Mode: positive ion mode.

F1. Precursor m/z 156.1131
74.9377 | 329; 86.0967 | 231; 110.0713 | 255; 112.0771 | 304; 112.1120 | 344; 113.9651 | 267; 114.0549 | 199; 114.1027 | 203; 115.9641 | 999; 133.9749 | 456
The ion is C7H14N3O+. A better scan would help confirm this. Eluted at 301 s.

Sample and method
MS platform: Q-Exactive
Study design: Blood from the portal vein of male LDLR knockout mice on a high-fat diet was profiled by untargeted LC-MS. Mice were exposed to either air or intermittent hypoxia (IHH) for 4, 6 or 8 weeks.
Run details: method: C18 reversed-phase, positive mode, Q-Exactive; run type: blank
Title: Mouse Blood Metabolites
Repository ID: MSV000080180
